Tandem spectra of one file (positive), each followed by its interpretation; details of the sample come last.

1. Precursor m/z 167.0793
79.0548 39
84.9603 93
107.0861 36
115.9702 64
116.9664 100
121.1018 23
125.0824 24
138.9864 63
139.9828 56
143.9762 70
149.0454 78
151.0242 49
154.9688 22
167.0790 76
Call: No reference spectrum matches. No formula scored well. Low-mass fragments fit 125.0824 C5H9N4+. It comes off at 0.6 min.

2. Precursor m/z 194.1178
58.0658 27 C3H8N+
128.9863 5
135.0443 95 C8H7O2+ loss of C3H9N
141.9707 5
143.0267 5
170.9730 5
192.2234 5
194.1176 100 precursor
Call: [M]+ of C11H16NO2; best candidate, uncertain: (4-carboxyphenyl)methyl-trimethylazanium, C[N+](C)(C)Cc1ccc(C(=O)O)cc1. (p = 0.56). It comes off at 0.6 min.
Chance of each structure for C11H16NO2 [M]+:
- (4-carboxyphenyl)methyl-trimethylazanium, C[N+](C)(C)Cc1ccc(C(=O)O)cc1, p=0.56
- (3-carboxyphenyl)methyl-trimethylazanium, C[N+](C)(C)Cc1cccc(C(=O)O)c1, p=0.06
- something else, p=0.38

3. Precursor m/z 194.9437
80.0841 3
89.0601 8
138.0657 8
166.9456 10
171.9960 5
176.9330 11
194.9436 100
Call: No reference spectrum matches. No formula scored well. Mass differences fit H2O to 176.9330. It comes off at 0.6 min.

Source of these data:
Mass spectrometer: Q Exactive HF
Preparation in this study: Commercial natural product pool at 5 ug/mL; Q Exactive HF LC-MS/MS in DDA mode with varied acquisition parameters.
Material: commercial natural products pool
Dose: 5 ug/mL
Method: DDA, monoisotopic selection on
Study: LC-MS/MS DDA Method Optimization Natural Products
